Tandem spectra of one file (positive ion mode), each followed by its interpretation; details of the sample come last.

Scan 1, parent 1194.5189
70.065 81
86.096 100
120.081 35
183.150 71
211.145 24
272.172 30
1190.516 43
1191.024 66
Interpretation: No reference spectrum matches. Formula: undetermined. Low-mass fragments fit 120.081 C8H10N+, 86.096 C5H12N+, 70.065 C4H8N+. Elutes at 10.0 min.

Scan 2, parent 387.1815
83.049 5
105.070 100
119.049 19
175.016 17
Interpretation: C22H27O6+; most likely C22H26O6 as [M+H]+. No structure assigned. This scan alone may not settle the call. (p = 0.76). Elutes at 10.6 min.
Chance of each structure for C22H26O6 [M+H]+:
- 0.37 Cc1ccc(C2OC3COC(c4ccc(C)cc4)OC3C(C(O)CO)O2)cc1
- 0.05 Cc1ccccc1C1OC2COC(c3ccccc3C)OC2C(C(O)CO)O1
- 0.03 Cc1ccc(C2OCC(C3OC(c4ccc(C)cc4)OC3C(O)CO)O2)cc1
- 0.03 Cc1ccc(C2OCC(C(O)C(O)C3COC(c4ccc(C)cc4)O3)O2)cc1
- 0.52 not listed
Peaks:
- m/z 83.049 C5H7O+
- m/z 105.070 C8H9+
- m/z 119.049 C8H7O+

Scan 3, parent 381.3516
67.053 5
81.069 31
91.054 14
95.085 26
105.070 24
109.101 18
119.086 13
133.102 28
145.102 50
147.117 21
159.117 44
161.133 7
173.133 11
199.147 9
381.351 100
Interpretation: C28H45+; most likely C28H48O2 as [M+H-2H2O]+. No structure assigned. Likely class: Steroids and steroid derivatives. (p = 0.77). Elutes at 18.1 min.
Peaks:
- m/z 67.053 C5H7+
- m/z 81.069 C6H9+
- m/z 91.054 C7H7+
- m/z 95.085 C7H11+
- m/z 105.070 C8H9+
- m/z 109.101 C8H13+
- m/z 119.086 C9H11+
- m/z 133.102 C10H13+
- m/z 145.102 C11H13+
- m/z 147.117 C11H15+
- m/z 159.117 C12H15+
- m/z 161.133 C12H17+
- m/z 173.133 C13H17+
- m/z 199.147 C15H19+ loss of C13H26
- m/z 381.351 C28H45+ (precursor)

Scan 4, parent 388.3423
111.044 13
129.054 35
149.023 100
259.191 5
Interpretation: Best ion formula, uncertain: C22H46NO4+. Elutes at 18.8 min.

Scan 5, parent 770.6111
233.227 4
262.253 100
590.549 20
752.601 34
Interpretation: A weak lead: HexCer 38:2;O3, C44H83NO9, [M+H]+. (p = 0.68). Elutes at 21.7 min.
Peaks:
- m/z 262.253 C18H32N+
- m/z 590.549 C38H72NO3+ loss of C6H12O6
- m/z 752.601 C44H82NO8+ loss of H2O

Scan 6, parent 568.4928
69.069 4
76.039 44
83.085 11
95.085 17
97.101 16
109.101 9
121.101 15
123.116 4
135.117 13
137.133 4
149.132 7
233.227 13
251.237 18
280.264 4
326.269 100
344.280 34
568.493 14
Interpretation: [M+H]+ of C34H65NO5; a weak lead is CC(C)CCCCCCCCCCCC(=O)OC(CCCCCCCCCCCC(C)C)CC(=O)NCC(=O)O or something close to it. Likely class: Carboxylic acids and derivatives. (p = 0.54). Elutes at 22.0 min.
Chance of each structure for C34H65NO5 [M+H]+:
- 0.54 CC(C)CCCCCCCCCCCC(=O)OC(CCCCCCCCCCCC(C)C)CC(=O)NCC(=O)O
- 0.05 CCCCCCCCCCCCCCC(CC(=O)NCC(=O)O)OC(=O)CCCCCCCCCCCC(C)C
- 0.41 not listed
Peaks:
- m/z 69.069 C5H9+
- m/z 76.039 C2H6NO2+
- m/z 83.085 C6H11+
- m/z 95.085 C7H11+
- m/z 97.101 C7H13+
- m/z 109.101 C8H13+
- m/z 121.101 C9H13+
- m/z 123.116 C9H15+
- m/z 135.117 C10H15+
- m/z 149.132 C11H17+
- m/z 233.227 C17H29+
- m/z 251.237 C17H31O+
- m/z 326.269 C19H36NO3+
- m/z 344.280 C19H38NO4+
- m/z 568.493 C34H66NO5+ (precursor)

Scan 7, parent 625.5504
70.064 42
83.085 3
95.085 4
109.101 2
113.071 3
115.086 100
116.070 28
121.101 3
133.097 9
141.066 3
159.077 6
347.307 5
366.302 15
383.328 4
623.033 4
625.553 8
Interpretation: C37H73N2O5+; most likely C37H72N2O5 as [M+H]+. No structure assigned. (p = 0.99). Elutes at 23.8 min.
Chance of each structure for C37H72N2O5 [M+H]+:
- 0.13 Ornithine-containing lipid, CC(C)CCCCCCCCCCCC(=O)OC(CCCCCCCCCCCC(C)C)CC(=O)NC(CCCN)C(=O)O
- 0.87 not listed
Peaks:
- m/z 70.064 C4H8N+
- m/z 95.085 C7H11+
- m/z 115.086 C5H11N2O+
- m/z 116.070 C5H10NO2+
- m/z 133.097 C5H13N2O2+
- m/z 159.077 C6H11N2O3+
- m/z 625.553 C37H73N2O5+ (precursor)

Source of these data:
Source: Montastraea cavernosa
Mass spectrometer: impact II
Preparation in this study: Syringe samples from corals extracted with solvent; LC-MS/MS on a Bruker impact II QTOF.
Sample metadata: material: coral syringe sample
Data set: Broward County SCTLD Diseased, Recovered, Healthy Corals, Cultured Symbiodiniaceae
